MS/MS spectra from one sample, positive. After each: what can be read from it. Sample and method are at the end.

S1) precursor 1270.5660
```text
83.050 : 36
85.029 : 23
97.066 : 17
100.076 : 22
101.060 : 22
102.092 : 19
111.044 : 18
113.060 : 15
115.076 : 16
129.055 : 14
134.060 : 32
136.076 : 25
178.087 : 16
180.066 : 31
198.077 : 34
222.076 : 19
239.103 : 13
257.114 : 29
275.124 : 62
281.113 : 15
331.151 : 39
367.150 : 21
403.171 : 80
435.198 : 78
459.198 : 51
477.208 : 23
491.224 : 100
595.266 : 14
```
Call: Small ions: 136.076 C8H10NO+, 115.076 C6H11O2+, 102.092 C5H12NO+, 101.060 C5H9O2+, 100.076 C5H10NO+, 97.066 C6H9O+, 85.029 C4H5O2+, 83.050 C5H7O+. RT 2.4 min.

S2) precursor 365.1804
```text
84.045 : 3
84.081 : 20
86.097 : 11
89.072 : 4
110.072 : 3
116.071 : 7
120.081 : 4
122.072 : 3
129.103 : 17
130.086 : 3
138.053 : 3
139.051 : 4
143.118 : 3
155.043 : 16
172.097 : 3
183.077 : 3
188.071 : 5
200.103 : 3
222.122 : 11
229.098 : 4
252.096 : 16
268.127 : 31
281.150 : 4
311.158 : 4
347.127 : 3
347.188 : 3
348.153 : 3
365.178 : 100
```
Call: Precursor loses NH3 to 348.153. C15H26N4NaO5+; most likely C15H26N4O5 as [M+Na]+. No structure assigned. This scan alone may not settle the call. RT 2.5 min.

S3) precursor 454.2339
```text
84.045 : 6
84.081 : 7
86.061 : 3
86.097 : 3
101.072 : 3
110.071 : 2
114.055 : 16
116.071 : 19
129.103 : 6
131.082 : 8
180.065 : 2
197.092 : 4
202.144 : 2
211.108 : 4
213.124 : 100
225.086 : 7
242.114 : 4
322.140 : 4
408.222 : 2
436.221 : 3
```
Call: Ranked ion formulas (unconfirmed): C25H32N3O5+ 0.84. If right, neutral C25H31N3O5, [M+H]+. If C25H32N3O5+: assigned ions: 213.124 C10H17N2O3+, 131.082 C5H11N2O2+, 116.071 C5H10NO2+, 114.055 C5H8NO2+. RT 2.6 min.

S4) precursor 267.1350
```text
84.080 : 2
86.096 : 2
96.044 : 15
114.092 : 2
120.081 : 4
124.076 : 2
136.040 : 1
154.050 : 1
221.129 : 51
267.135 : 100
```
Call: Precursor loses CH2O2 to 221.129. Assigned ions: 221.129 C12H17N2O2+, 96.044 C5H6NO+. C13H19N2O4+; most likely C13H18N2O4 as [M+H]+. No structure assigned. Class: Carboxylic acids and derivatives. RT 2.6 min.
Possible structures for C13H18N2O4 [M+H]+ (probability): 4-methyl-2-[(2-pyridin-3-yloxyacetyl)amino]pentanoic acid, CC(C)CC(NC(=O)COc1cccnc1)C(=O)O, p=0.24 | not listed, p=0.76

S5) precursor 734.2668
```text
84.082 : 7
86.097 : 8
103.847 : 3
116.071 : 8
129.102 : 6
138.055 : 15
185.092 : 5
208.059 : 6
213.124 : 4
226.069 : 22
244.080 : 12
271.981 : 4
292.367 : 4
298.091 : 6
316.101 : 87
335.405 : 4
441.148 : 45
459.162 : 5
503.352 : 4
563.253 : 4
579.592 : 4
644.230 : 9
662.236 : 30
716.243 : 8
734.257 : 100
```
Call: Small ions: 116.071 C5H10NO2+, 86.097 C5H12N+, 84.082 C5H10N+. RT 2.6 min.

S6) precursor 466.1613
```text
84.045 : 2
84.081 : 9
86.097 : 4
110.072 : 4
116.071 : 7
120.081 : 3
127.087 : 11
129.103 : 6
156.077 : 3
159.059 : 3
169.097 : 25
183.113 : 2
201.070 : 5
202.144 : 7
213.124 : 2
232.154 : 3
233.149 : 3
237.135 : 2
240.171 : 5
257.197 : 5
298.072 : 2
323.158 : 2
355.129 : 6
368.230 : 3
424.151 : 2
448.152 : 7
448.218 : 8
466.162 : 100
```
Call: Precursor loses H2O to 448.152. Ranked ion formulas (unconfirmed): C24H24N3O7+ 0.62. If right, neutral C24H23N3O7, [M+H]+. If C24H24N3O7+: fragments: 169.097 C8H13N2O2+, 127.087 C6H11N2O+, 116.071 C5H10NO2+, 84.081 C5H10N+. RT 2.7 min.

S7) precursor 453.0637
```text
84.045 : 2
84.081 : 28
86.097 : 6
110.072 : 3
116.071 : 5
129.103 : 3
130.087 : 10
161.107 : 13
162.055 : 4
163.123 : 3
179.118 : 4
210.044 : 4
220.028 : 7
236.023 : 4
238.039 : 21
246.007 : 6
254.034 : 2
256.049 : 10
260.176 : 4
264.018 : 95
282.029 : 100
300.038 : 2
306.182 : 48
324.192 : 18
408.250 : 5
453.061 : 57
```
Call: Small ions: 161.107 C10H13N2+, 86.097 C5H12N+, 84.081 C5H10N+. RT 2.8 min.

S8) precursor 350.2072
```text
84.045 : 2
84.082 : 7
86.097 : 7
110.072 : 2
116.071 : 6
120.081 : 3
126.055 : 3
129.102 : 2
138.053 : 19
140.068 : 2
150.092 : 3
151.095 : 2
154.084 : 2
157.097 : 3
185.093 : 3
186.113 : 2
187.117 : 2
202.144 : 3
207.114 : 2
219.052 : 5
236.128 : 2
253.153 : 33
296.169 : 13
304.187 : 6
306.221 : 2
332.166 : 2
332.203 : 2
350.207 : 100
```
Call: Best ion formula, uncertain: C16H29N3NaO4+. This scan alone may not settle the call. RT 3.0 min.
Possible structures for C16H29N3O4 [M+Na]+ (probability): Val-Leu-Pro, CC(C)CC(NC(=O)C(N)C(C)C)C(=O)N1CCCC1C(=O)O, p=0.14 | Val-Ile-Pro, CCC(C)C(NC(=O)C(N)C(C)C)C(=O)N1CCCC1C(=O)O, p=0.09 | not listed, p=0.77

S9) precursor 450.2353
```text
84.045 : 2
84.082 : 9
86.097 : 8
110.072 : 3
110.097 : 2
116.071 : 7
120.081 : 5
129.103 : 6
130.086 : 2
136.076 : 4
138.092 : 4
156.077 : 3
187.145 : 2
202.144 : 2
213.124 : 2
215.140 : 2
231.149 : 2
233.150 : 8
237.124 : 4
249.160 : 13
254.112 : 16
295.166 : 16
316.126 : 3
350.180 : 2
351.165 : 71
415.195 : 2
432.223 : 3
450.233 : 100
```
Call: Small ions: 138.092 C8H12NO+, 129.103 C6H13N2O+, 120.081 C8H10N+, 116.071 C5H10NO2+, 86.097 C5H12N+, 84.082 C5H10N+. RT 3.1 min.

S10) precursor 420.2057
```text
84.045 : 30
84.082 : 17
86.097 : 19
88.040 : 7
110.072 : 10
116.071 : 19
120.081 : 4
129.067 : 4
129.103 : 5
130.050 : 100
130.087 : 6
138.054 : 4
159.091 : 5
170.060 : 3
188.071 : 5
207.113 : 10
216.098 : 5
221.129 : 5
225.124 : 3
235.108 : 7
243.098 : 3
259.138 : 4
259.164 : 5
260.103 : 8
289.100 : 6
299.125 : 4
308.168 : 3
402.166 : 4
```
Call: Small ions: 159.091 C10H11N2+, 130.050 C5H8NO3+, 116.071 C5H10NO2+, 88.040 C3H6NO2+, 86.097 C5H12N+, 84.082 C5H10N+, 84.045 C4H6NO+. RT 3.1 min.

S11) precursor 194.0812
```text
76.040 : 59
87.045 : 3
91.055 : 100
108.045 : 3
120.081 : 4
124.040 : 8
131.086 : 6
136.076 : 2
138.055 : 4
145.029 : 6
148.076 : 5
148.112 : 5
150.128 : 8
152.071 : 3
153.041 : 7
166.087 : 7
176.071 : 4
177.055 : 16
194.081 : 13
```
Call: Precursor loses NH3 to 177.055. Main product ions: 177.055 C10H9O3+, 166.087 C9H12NO2+, 145.029 C9H5O2+, 124.040 C6H6NO2+, 91.055 C7H7+, 76.040 C2H6NO2+. Likely Phenylacetylglycine, O=C(O)CNC(=O)Cc1ccccc1 (C10H11NO3, [M+H]+). Class: Carboxylic acids and derivatives. RT 3.1 min.
Possible structures for C10H11NO3 [M+H]+ (probability): Phenylacetylglycine, O=C(O)CNC(=O)Cc1ccccc1, p=0.87 | not listed, p=0.13

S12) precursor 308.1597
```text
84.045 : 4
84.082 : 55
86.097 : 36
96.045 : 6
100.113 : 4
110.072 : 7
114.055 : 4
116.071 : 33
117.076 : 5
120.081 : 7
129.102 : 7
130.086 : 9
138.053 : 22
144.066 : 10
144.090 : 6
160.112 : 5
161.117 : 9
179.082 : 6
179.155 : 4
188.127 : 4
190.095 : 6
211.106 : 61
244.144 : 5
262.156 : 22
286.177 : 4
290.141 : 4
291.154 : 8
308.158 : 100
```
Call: Small ions: 160.112 C11H14N+, 144.066 C6H10NO3+, 120.081 C8H10N+, 116.071 C5H10NO2+, 96.045 C5H6NO+, 86.097 C5H12N+, 84.082 C5H10N+, 84.045 C4H6NO+. RT 3.1 min.

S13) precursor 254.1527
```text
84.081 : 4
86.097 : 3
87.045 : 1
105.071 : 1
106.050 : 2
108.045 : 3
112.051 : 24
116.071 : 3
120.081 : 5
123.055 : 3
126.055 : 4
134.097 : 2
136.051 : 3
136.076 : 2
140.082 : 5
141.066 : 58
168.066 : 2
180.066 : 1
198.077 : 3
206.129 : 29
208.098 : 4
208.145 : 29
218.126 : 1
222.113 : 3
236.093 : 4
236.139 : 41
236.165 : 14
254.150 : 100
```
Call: Small ions: 120.081 C8H10N+, 108.045 C6H6NO+, 86.097 C5H12N+, 84.081 C5H10N+. RT 3.2 min.

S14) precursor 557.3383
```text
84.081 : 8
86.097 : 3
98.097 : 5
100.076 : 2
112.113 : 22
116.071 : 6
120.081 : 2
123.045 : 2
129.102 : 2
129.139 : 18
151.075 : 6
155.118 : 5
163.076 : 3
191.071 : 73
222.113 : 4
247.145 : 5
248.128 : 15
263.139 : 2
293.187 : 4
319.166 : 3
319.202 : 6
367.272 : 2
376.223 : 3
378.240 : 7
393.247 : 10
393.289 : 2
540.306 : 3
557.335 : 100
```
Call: Peaks explained: 191.071 C11H11O3+, 129.139 C7H17N2+, 112.113 C7H14N+. Best ion formula, uncertain: C30H45N4O6+. RT 3.3 min.

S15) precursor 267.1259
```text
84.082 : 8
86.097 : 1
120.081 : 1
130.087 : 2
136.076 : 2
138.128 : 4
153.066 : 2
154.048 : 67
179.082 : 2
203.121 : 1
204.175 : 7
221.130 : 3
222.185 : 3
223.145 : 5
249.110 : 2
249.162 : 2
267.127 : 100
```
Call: Small ions: 138.128 C9H16N+, 84.082 C5H10N+. RT 3.3 min.

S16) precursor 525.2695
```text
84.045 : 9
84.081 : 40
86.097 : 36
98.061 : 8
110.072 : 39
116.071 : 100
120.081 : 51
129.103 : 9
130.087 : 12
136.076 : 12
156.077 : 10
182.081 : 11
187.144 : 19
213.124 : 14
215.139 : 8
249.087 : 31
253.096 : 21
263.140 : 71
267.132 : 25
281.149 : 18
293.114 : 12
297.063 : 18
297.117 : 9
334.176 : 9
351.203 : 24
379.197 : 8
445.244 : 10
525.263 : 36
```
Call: Possibly a dimer of the ion at 263.140. Small ions: 156.077 C6H10N3O2+, 136.076 C8H10NO+, 130.087 C6H12NO2+, 120.081 C8H10N+, 116.071 C5H10NO2+, 86.097 C5H12N+, 84.081 C5H10N+, 84.045 C4H6NO+. RT 3.3 min.

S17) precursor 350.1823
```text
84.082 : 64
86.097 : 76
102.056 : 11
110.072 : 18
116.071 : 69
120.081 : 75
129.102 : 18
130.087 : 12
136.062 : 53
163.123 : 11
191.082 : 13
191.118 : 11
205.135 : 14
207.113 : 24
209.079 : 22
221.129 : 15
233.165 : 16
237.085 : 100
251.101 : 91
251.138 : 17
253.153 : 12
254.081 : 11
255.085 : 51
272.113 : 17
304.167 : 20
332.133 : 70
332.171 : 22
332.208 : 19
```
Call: Ranked ion formulas (unconfirmed): C16H24N5O4+ 0.69. If right, neutral C16H23N5O4, [M+H]+. If C16H24N5O4+: main product ions: 207.113 C11H15N2O2+, 136.062 C5H6N5+, 120.081 C8H10N+, 116.071 C5H10NO2+, 86.097 C5H12N+, 84.082 C5H10N+. RT 3.4 min.

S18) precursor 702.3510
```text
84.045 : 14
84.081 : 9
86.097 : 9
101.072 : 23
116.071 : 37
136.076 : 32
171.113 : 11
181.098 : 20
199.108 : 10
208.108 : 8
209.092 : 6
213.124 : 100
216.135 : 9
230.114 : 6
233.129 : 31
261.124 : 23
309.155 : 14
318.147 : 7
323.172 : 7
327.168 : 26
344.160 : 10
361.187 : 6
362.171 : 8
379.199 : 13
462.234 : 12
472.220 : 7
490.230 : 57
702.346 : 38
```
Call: Small ions: 136.076 C8H10NO+, 116.071 C5H10NO2+, 101.072 C4H9N2O+, 86.097 C5H12N+, 84.081 C5H10N+, 84.045 C4H6NO+. RT 3.4 min.

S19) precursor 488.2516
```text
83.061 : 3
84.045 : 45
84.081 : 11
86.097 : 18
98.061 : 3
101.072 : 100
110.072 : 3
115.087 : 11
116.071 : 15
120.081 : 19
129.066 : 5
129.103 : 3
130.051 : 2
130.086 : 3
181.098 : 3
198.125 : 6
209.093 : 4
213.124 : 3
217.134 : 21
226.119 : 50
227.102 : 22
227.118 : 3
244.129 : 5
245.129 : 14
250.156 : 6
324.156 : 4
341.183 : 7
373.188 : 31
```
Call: Small ions: 129.066 C5H9N2O2+, 120.081 C8H10N+, 116.071 C5H10NO2+, 115.087 C5H11N2O+, 101.072 C4H9N2O+, 86.097 C5H12N+, 84.081 C5H10N+, 84.045 C4H6NO+. RT 3.5 min.

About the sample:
Sample origin: Mus musculus
Instrument: Q Exactive
Preparation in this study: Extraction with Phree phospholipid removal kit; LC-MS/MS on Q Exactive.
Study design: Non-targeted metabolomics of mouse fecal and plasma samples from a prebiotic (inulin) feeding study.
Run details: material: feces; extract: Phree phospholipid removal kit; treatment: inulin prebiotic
Study: Plasma and Fecal Samples
Tags: metabolomics, plasma
